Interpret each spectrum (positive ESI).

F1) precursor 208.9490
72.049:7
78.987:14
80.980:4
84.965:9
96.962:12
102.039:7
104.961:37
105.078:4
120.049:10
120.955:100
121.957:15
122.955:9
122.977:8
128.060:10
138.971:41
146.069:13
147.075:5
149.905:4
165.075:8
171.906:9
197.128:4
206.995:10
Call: Likely inorganic or metal-containing ion. (p = 0.80). Retention time: 3.8 min.

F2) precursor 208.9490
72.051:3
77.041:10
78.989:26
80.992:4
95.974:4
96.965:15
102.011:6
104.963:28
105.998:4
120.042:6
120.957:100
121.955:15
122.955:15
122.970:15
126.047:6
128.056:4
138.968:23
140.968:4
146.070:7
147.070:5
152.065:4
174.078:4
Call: Likely inorganic or metal-containing ion. (p = 0.80). Retention time: 3.8 min.

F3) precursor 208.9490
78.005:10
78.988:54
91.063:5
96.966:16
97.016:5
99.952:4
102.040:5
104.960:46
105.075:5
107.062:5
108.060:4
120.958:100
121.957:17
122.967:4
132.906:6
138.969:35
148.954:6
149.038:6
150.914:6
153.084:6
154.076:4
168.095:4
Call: Likely inorganic or metal-containing ion. (p = 0.80). Retention time: 3.8 min.

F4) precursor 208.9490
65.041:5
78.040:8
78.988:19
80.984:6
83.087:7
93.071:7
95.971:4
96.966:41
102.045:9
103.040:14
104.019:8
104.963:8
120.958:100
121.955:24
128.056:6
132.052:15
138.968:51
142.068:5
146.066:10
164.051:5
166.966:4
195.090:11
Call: Likely inorganic or metal-containing ion. (p = 0.80). Retention time: 3.8 min.

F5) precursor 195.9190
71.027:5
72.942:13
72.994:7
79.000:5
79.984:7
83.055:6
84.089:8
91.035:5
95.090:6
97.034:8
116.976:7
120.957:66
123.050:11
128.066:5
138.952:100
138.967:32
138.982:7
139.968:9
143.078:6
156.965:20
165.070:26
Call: Likely inorganic or metal-containing ion. This scan alone may not settle the call. (p = 0.78). Retention time: 3.8 min.

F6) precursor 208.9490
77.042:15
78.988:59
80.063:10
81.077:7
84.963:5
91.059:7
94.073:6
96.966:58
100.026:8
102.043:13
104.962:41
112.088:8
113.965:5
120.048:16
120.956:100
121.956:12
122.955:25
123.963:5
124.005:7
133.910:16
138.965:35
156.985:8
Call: Likely inorganic or metal-containing ion. (p = 0.80). Retention time: 3.8 min.

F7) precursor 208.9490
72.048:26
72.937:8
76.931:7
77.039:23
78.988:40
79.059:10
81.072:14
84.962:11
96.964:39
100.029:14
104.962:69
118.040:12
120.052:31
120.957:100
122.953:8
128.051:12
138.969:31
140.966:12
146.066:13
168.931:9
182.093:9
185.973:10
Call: Likely inorganic or metal-containing ion. This scan alone may not settle the call. (p = 0.78). Retention time: 3.8 min.

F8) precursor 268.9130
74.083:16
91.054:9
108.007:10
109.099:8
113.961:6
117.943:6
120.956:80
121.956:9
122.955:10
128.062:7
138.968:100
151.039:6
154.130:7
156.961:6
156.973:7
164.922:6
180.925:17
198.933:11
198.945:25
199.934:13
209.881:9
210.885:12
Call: Likely inorganic or metal-containing ion. (p = 0.65). Retention time: 3.9 min.

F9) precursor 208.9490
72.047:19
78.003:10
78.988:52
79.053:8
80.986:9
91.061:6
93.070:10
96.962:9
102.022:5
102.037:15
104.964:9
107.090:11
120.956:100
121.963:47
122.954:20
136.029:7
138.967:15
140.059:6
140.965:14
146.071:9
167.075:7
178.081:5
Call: Likely inorganic or metal-containing ion. This scan alone may not settle the call. (p = 0.78). Retention time: 3.9 min.

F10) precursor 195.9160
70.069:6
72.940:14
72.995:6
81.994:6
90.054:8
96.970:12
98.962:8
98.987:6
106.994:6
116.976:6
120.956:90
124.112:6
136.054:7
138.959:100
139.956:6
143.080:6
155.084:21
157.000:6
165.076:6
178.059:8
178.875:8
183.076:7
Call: Likely inorganic or metal-containing ion. This scan alone may not settle the call. (p = 0.78). Retention time: 3.9 min.

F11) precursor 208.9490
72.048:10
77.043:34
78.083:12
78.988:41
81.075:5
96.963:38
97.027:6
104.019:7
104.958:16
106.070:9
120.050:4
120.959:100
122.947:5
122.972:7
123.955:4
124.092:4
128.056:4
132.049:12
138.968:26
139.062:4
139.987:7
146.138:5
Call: Likely inorganic or metal-containing ion. This scan alone may not settle the call. (p = 0.78). Retention time: 3.9 min.

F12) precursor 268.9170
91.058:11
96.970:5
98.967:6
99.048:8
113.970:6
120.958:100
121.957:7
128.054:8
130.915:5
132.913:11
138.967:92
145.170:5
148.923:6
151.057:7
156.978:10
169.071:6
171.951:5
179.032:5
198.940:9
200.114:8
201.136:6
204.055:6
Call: Likely inorganic or metal-containing ion. (p = 0.65). Retention time: 3.9 min.

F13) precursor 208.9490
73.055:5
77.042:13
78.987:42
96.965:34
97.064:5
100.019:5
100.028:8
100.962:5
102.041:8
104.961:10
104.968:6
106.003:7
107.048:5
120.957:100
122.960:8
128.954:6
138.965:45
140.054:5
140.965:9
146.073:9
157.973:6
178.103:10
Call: Likely inorganic or metal-containing ion. (p = 0.80). Retention time: 3.9 min.

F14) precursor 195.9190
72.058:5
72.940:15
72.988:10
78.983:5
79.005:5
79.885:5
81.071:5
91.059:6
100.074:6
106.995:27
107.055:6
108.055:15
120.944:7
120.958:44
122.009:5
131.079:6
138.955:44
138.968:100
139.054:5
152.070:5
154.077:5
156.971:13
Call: Likely inorganic or metal-containing ion. This scan alone may not settle the call. (p = 0.78). Retention time: 3.9 min.

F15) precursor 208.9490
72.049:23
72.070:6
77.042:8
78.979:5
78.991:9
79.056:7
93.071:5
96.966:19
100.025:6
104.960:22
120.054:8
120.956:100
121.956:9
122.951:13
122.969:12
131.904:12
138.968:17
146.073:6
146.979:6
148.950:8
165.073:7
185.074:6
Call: Likely inorganic or metal-containing ion. This scan alone may not settle the call. (p = 0.78). Retention time: 3.9 min.

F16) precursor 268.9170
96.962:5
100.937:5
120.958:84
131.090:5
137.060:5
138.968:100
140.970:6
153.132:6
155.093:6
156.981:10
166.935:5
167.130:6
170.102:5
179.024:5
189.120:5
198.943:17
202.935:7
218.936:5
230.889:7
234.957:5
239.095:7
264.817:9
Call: Likely inorganic or metal-containing ion. (p = 0.65). Retention time: 3.9 min.

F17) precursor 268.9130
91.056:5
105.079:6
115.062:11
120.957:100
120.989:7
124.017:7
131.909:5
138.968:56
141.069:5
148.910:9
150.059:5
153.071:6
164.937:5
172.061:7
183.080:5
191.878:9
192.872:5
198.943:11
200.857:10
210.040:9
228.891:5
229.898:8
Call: Likely inorganic or metal-containing ion. (p = 0.65). Retention time: 3.9 min.

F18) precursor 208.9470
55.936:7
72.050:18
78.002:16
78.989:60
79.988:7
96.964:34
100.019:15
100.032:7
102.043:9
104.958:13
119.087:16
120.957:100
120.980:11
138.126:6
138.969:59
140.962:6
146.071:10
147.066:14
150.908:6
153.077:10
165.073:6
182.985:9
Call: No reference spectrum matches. Formula: undetermined. Retention time: 3.9 min.

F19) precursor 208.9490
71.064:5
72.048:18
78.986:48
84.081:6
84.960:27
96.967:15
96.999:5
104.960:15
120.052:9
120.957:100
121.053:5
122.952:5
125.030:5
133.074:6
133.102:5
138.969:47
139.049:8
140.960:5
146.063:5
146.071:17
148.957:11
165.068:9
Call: Likely inorganic or metal-containing ion. This scan alone may not settle the call. (p = 0.78). Retention time: 4.0 min.

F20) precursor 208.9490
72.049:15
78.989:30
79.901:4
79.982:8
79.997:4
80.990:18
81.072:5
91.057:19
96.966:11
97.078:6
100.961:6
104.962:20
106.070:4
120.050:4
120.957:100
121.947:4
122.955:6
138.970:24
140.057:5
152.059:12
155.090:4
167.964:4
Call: Likely inorganic or metal-containing ion. (p = 0.80). Retention time: 4.0 min.

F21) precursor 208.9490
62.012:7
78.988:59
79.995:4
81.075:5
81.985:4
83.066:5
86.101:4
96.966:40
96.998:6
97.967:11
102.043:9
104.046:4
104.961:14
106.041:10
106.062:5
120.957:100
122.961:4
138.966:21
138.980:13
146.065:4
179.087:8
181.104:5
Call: Likely inorganic or metal-containing ion. This scan alone may not settle the call. (p = 0.78). Retention time: 4.0 min.

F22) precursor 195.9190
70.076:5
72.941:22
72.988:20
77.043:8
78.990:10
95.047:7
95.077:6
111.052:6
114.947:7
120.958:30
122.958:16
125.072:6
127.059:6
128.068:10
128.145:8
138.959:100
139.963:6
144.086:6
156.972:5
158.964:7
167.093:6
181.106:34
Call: Likely inorganic or metal-containing ion. This scan alone may not settle the call. (p = 0.78). Retention time: 4.0 min.

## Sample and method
Organism or sample type: Rhizoctonia solani
Mass spectrometer: Xevo G2 Q-Tof
Preparation in this study: Extracts from agar cultures analysed by LC-MS on a Xevo G2 Q-Tof, centroid data; three injections per sample.
Study: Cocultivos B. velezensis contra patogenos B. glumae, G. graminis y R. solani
